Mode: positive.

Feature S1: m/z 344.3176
- 44.049 ... 100 <C2H6N+>
- 55.053 ... 16 <C4H7+>
- 69.069 ... 19 <C5H9+>
- 74.060 ... 11 <C3H8NO+>
- 123.043 ... 11
- 144.073 ... 12
- 162.129 ... 21
- 174.114 ... 8
- 212.972 ... 17
- 229.170 ... 30
Call: Ion formula probably C20H42NO3+. Confidence 0.85. Elutes at 5.7 min.

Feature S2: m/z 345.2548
- 56.047 ... 22
- 159.090 ... 38 <C10H11N2+ loss of C11H22O2>
- 160.098 ... 37
- 161.108 ... 58 <C10H13N2+ loss of C11H20O2>
- 174.114 ... 100
- 199.099 ... 33
- 204.049 ... 27
- 229.170 ... 56 <C15H21N2+ loss of C6H12O2>
- 241.134 ... 34
- 271.212 ... 24
Call: Ion formula probably C21H33N2O2+. Confidence 0.73. Elutes at 5.8 min.

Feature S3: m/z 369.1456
- 142.065 ... 6 <C10H8N+>
- 170.062 ... 8
- 182.081 ... 75 <C9H12NO3+ loss of C11H9NO2>
- 231.007 ... 2
- 231.091 ... 5 <C16H11N2+ loss of C4H10O5>
- 300.278 ... 5
- 334.220 ... 3
- 351.135 ... 100 <C20H19N2O4+ loss of H2O>
- 351.299 ... 6
- 369.145 ... 64 <C20H21N2O5+ precursor>
Call: C20H21N2O5+; most likely C20H20N2O5 as [M+H]+. No structure assigned. A better scan would help confirm this. Confidence 0.91. Elutes at 5.3 min.

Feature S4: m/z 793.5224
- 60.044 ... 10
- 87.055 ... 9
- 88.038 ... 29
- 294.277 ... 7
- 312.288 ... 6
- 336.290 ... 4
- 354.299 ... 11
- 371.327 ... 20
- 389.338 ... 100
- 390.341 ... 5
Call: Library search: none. No formula scored well. Small ions: 88.038 C3H6NO2+, 87.055 C3H7N2O+, 60.044 C2H6NO+. Elutes at 5.2 min.

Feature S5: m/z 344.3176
- 44.049 ... 51 <C2H6N+>
- 60.044 ... 4 <C2H6NO+>
- 74.059 ... 11 <C3H8NO+>
- 194.994 ... 3
- 197.114 ... 5
- 241.231 ... 5
- 282.275 ... 7
- 308.296 ... 19 <C20H38NO+ loss of 2 H2O>
- 326.307 ... 2 <C20H40NO2+ loss of H2O>
- 344.316 ... 100 <C20H42NO3+ precursor>
Call: C20H42NO3+; most likely C20H41NO3 as [M+H]+. No structure assigned. Confidence 0.81. Elutes at 5.7 min.

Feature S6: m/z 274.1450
- 41.038 ... 100 <C3H5+>
- 57.069 ... 13 <C4H9+>
- 69.069 ... 47 <C5H9+>
- 118.064 ... 11 <C8H8N+ loss of C8H12O3>
- 130.064 ... 13 <C9H8N+ indolylmethyl (quinolinium)>
- 143.072 ... 79
- 144.081 ... 15 <C10H10N+ loss of C6H10O3>
- 168.080 ... 10 <C12H10N+ loss of C4H10O3>
- 170.059 ... 10 <C11H8NO+ loss of C5H12O2>
- 183.102 ... 13 <C10H15O3+ loss of C6H5N>
Call: Likely Prodolic acid, CCCC1(CC(=O)O)OCCc2c1[nH]c1ccccc21 (C16H19NO3, [M+H]+). Likely class: Indoles and derivatives. Confidence 0.72. Elutes at 5.8 min.
Possible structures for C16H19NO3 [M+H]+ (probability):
  0.72 Prodolic acid, CCCC1(CC(=O)O)OCCc2c1[nH]c1ccccc21
  0.28 other

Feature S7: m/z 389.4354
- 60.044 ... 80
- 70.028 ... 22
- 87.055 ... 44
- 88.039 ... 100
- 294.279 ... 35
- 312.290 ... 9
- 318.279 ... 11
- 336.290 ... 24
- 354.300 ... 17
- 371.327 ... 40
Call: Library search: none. No formula scored well. Small ions: 88.039 C3H6NO2+, 87.055 C3H7N2O+, 70.028 C3H4NO+, 60.044 C2H6NO+. Elutes at 5.3 min.

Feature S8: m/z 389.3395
- 60.044 ... 76 <C2H6NO+>
- 70.029 ... 26 <C3H4NO+>
- 87.055 ... 42 <C3H7N2O+>
- 88.039 ... 100 <C3H6NO2+>
- 294.279 ... 29 <C19H36NO+ loss of C2H9NO3>
- 318.279 ... 14 <C21H36NO+ loss of H9NO3>
- 336.290 ... 25 <C21H38NO2+ loss of 2 H2O + NH3>
- 354.301 ... 19 <C21H40NO3+ loss of H2O + NH3>
- 371.327 ... 44 <C21H43N2O3+ loss of H2O>
- 389.337 ... 83 <C21H45N2O4+ precursor>
Call: C21H45N2O4+; most likely C21H44N2O4 as [M+H]+. No structure assigned. Confidence 0.84. Elutes at 5.3 min.

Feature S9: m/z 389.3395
- 60.044 ... 81 <C2H6NO+>
- 70.029 ... 28 <C3H4NO+>
- 87.055 ... 41 <C3H7N2O+>
- 88.039 ... 100 <C3H6NO2+>
- 294.279 ... 39 <C19H36NO+ loss of C2H9NO3>
- 318.279 ... 17 <C21H36NO+ loss of H9NO3>
- 336.290 ... 24 <C21H38NO2+ loss of 2 H2O + NH3>
- 354.299 ... 24 <C21H40NO3+ loss of H2O + NH3>
- 371.326 ... 59 <C21H43N2O3+ loss of H2O>
- 389.337 ... 85 <C21H45N2O4+ precursor>
Call: C21H45N2O4+; most likely C21H44N2O4 as [M+H]+. No structure assigned. Confidence 0.83. Elutes at 5.3 min.

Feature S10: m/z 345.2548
- 44.049 ... 9 <C2H6N+>
- 93.069 ... 4 <C7H9+>
- 133.098 ... 7
- 174.116 ... 7
- 244.191 ... 11
- 245.201 ... 14 <C16H25N2+ loss of C5H8O2>
- 274.164 ... 7
- 299.249 ... 4 <C20H31N2+ loss of CH2O2>
- 309.291 ... 5
- 345.254 ... 100 <C21H33N2O2+ precursor>
Call: Composition C21H33N2O2+; not identified further. A better scan would help confirm this. Confidence 0.97. Elutes at 5.8 min.

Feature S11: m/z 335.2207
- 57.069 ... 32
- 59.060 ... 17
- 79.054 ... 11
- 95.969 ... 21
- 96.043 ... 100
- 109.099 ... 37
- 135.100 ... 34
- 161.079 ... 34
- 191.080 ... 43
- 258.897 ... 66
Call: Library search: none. No formula scored well. Small ions: 135.100 C6H15O3+, 59.060 C2H7N2+, 57.069 C4H9+. Elutes at 5.3 min.

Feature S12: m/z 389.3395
- 60.044 ... 97 <C2H6NO+>
- 70.028 ... 21 <C3H4NO+>
- 87.055 ... 57 <C3H7N2O+>
- 88.039 ... 100 <C3H6NO2+>
- 294.279 ... 47 <C19H36NO+ loss of C2H9NO3>
- 318.283 ... 21
- 336.289 ... 19 <C21H38NO2+ loss of 2 H2O + NH3>
- 354.300 ... 22 <C21H40NO3+ loss of H2O + NH3>
- 371.326 ... 59 <C21H43N2O3+ loss of H2O>
- 389.337 ... 80 <C21H45N2O4+ precursor>
Call: C21H45N2O4+; most likely C21H44N2O4 as [M+H]+. No structure assigned. Confidence 0.82. Elutes at 5.4 min.

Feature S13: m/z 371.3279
- 55.054 ... 100 <C4H7+>
- 57.069 ... 42 <C4H9+>
- 67.054 ... 28 <C5H7+>
- 69.069 ... 82 <C5H9+>
- 81.070 ... 85 <C6H9+>
- 83.049 ... 29 <C5H7O+>
- 93.071 ... 27 <C7H9+>
- 95.084 ... 80 <C7H11+>
- 108.044 ... 27 <C6H6NO+>
- 109.099 ... 27 <C8H13+>
Call: Composition C21H43N2O3+; not identified further. A better scan would help confirm this. Confidence 0.98. Elutes at 5.7 min.

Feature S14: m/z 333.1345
- 43.017 ... 42 <C2H3O+>
- 77.039 ... 25 <C6H5+>
- 83.049 ... 100 <C5H7O+>
- 91.054 ... 73 <C7H7+>
- 111.043 ... 19 <C6H7O2+>
- 127.053 ... 22 <C10H7+>
- 143.085 ... 24 <C11H11+ loss of C7H10O6>
- 165.069 ... 18 <C13H9+ loss of C5H12O6>
- 223.076 ... 18 <C15H11O2+ loss of C3H10O4>
- 248.109 ... 22
Call: C18H21O6+; most likely C18H20O6 as [M+H]+. No structure assigned. A better scan would help confirm this. Confidence 0.85. Elutes at 5.3 min.

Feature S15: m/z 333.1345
- 83.049 ... 28 <C5H7O+>
- 139.038 ... 100 <C7H7O3+ loss of C11H14O3>
- 157.064 ... 31 <C11H9O+ loss of C7H12O5>
- 175.078 ... 18
- 213.093 ... 14
- 219.080 ... 17 <C16H11O+ loss of C2H10O5>
- 225.128 ... 14 <C16H17O+ loss of C2H4O5>
- 269.115 ... 17 <C17H17O3+ loss of CH2O2 + H2O>
- 297.113 ... 29 <C18H17O4+ loss of 2 H2O>
- 333.135 ... 22 <C18H21O6+ precursor>
Call: Ion formula probably C18H21O6+. Confidence 0.56. Elutes at 5.3 min.
Possible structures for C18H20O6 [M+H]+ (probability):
  0.14 CCCOC1Cc2c(O)cc(O)cc2OC1c1ccc(O)c(O)c1
  0.86 other

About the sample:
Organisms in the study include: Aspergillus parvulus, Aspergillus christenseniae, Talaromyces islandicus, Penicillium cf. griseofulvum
Acquired on: 6545 Q-TOF LC/MS
Study: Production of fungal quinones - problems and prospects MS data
